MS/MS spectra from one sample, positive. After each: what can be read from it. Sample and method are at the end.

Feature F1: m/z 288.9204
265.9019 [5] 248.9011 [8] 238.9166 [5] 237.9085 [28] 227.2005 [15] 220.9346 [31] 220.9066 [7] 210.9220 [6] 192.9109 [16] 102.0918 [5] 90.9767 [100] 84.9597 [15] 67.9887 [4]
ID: Likely inorganic or metal-containing ion. RT = 99 s

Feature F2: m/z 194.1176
194.1176 [100] [precursor] 136.0479 [1] 135.0440 [53] [C8H7O2+] 133.0856 [1] 107.0490 [2] 89.0598 [5] 58.0656 [16] [C3H8N+]
ID: [M]+ of C11H16NO2; best candidate, uncertain: (4-carboxyphenyl)methyl-trimethylazanium, C[N+](C)(C)Cc1ccc(C(=O)O)cc1. RT = 96 s.
Ranked candidates for C11H16NO2 [M]+: (4-carboxyphenyl)methyl-trimethylazanium, C[N+](C)(C)Cc1ccc(C(=O)O)cc1 0.57 | (3-carboxyphenyl)methyl-trimethylazanium, C[N+](C)(C)Cc1cccc(C(=O)O)c1 0.06 | none of these 0.37

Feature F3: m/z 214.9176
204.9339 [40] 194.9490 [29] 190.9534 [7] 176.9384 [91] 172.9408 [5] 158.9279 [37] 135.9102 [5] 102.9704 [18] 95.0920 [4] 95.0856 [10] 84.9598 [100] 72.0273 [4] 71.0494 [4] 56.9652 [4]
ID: Likely inorganic or metal-containing ion. RT = 108 s

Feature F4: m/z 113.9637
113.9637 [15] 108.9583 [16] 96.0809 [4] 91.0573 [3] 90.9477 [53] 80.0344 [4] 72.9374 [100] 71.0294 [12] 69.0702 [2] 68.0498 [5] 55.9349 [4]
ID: Reads as iron adduct ion (FeC2H4NO+). RT = 97 s

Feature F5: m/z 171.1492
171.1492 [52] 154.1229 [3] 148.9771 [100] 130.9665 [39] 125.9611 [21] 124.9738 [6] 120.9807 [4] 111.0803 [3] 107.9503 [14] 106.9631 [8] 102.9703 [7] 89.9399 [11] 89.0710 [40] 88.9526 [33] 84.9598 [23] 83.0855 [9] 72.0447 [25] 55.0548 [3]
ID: Tentative composition C9H19N2O+. Much of the strong signal is not assigned to this ion. RT = 100 s

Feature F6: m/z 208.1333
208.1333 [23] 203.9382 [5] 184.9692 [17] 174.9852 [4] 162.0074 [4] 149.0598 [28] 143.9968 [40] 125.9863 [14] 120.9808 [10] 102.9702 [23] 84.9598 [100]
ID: Tentative composition C12H18NO2+. Much of the strong signal is not assigned to this ion. RT = 117 s

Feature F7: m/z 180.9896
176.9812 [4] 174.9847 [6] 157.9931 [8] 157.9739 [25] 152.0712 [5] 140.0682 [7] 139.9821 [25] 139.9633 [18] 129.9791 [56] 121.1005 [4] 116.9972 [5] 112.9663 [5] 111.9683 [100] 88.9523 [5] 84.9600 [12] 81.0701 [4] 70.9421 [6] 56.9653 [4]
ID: Likely inorganic or metal-containing ion. RT = 113 s

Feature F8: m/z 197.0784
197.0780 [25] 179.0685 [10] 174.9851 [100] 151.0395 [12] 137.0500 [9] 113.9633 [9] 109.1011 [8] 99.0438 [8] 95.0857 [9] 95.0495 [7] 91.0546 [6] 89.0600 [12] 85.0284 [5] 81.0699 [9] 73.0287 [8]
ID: Tentative composition C8H14NaO4+. The call may need more than this one scan. Much of the strong signal is not assigned to this ion. RT = 96 s

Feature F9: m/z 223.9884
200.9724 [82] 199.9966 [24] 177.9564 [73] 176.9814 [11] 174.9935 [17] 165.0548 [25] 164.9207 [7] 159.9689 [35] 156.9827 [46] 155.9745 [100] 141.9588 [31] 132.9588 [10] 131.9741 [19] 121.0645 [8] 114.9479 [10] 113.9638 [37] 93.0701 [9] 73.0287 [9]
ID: Likely inorganic or metal-containing ion. RT = 98 s

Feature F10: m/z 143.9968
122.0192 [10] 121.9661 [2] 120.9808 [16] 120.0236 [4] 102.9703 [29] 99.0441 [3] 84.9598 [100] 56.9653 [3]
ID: Likely inorganic or metal-containing ion. RT = 99 s

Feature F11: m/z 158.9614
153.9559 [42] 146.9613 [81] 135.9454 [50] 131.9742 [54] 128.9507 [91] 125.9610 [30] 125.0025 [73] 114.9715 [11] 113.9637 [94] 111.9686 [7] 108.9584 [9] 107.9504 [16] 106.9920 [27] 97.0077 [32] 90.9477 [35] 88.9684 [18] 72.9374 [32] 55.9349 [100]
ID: Likely inorganic or metal-containing ion. RT = 96 s

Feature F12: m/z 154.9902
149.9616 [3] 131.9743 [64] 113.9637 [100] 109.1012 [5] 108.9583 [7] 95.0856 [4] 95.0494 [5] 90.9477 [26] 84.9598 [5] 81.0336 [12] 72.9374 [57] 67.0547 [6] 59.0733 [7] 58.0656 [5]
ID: Likely inorganic or metal-containing ion. RT = 118 s

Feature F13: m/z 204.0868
204.0854 [7] [precursor] 188.0710 [5] 187.0970 [5] 181.9510 [19] 169.0864 [8] 163.9406 [14] 163.0024 [23] 146.9617 [6] 146.0593 [5] 145.0498 [5] [C6H9O4+] 139.9822 [17] 128.9508 [7] 126.0552 [7] [C6H8NO2+] 116.9969 [5] 109.0648 [8] [C7H9O+] 85.0286 [26] [C4H5O2+] 84.9599 [19] 60.0449 [100] [C2H6NO+]
ID: Tentative composition C8H14NO5+. The call may need more than this one scan. RT = 113 s.
Ranked candidates: N-Acetyl-glucopyranosylamine, CC(=O)NC1OC(CO)C(O)C(O)C1O as [M+H-H2O]+ 0.07 | CC(=O)NC1=CC(O)C(O)C(CO)O1 as [M+H]+ 0.04 | none of these 0.89

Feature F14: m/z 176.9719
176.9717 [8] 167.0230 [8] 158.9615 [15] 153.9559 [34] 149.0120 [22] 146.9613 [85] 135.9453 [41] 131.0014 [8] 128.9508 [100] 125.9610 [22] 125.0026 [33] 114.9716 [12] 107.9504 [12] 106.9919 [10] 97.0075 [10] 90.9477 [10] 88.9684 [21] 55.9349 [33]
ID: Likely inorganic or metal-containing ion. RT = 99 s

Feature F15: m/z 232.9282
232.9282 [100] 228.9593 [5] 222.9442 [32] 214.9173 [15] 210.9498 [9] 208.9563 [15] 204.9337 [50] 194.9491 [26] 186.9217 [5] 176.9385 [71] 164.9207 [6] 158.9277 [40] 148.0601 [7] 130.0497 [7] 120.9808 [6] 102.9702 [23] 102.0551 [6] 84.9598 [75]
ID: Likely inorganic or metal-containing ion. RT = 95 s

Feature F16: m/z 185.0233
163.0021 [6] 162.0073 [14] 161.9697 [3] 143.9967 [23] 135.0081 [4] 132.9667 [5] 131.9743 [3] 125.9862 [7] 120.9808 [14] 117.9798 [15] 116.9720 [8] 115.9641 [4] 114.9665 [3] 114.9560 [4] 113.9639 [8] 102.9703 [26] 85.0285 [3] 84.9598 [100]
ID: Likely inorganic or metal-containing ion. RT = 109 s

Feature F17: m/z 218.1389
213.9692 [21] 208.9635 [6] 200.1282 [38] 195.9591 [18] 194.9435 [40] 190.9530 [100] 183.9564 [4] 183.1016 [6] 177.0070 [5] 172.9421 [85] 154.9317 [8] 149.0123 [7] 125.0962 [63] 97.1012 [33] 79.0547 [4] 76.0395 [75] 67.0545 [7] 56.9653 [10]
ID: Composition C10H20NO4+; not identified further. RT = 116 s

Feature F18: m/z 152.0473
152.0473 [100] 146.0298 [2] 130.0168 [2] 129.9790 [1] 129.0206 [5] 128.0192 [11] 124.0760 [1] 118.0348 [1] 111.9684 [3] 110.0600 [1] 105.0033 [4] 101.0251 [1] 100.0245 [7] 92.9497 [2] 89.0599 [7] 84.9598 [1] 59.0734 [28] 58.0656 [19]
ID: Fragments with one fitting formula: 89.0599 C4H9O2+, 58.0656 C3H8N+. RT = 104 s

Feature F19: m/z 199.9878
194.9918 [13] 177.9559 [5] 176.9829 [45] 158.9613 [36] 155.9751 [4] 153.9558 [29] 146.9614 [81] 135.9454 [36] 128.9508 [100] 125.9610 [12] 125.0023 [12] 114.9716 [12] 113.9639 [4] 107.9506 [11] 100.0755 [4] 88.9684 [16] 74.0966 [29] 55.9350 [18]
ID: Likely inorganic or metal-containing ion. RT = 98 s

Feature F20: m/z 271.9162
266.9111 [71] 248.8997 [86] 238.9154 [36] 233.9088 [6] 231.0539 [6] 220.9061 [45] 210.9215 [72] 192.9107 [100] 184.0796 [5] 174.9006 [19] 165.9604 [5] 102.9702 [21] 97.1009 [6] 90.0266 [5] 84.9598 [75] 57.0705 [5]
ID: Likely inorganic or metal-containing ion. RT = 98 s

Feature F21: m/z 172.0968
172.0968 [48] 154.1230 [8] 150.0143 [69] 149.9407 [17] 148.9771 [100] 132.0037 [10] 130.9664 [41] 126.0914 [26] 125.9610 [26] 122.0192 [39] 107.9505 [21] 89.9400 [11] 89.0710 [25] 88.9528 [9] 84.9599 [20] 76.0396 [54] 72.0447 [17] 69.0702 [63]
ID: Tentative composition C8H14NO3+. Much of the strong signal is not assigned to this ion. RT = 119 s

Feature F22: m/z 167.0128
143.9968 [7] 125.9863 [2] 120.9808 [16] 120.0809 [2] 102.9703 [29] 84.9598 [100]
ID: Likely inorganic or metal-containing ion. RT = 112 s

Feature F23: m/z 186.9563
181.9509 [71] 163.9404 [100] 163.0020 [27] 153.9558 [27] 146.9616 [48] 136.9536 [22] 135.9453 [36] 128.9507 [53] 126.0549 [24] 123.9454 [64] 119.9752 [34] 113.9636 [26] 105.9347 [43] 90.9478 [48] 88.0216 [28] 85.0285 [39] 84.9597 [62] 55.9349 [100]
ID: Likely inorganic or metal-containing ion. RT = 106 s

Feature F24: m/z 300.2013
283.1745 [34] [C12H27O7+] 276.9549 [5] 250.9396 [5] 236.0051 [3] 232.9284 [7] 222.9446 [6] 204.9333 [17] 189.8596 [3] 177.1120 [14] 133.0859 [62] [C6H13O3+] 122.1521 [3] 89.0598 [100] [C4H9O2+] 85.9149 [3] 73.0649 [6] [C4H9O+] 57.0704 [4]
ID: [M+NH4]+ of C12H26O7, probably Hexaethylene glycol, OCCOCCOCCOCCOCCOCCO. RT = 99 s.
Ranked candidates for C12H26O7 [M+NH4]+: Hexaethylene glycol, OCCOCCOCCOCCOCCOCCO 0.79 | none of these 0.21

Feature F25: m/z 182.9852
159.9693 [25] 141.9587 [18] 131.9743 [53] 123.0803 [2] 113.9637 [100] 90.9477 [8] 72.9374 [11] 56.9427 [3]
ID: Likely inorganic or metal-containing ion. RT = 111 s
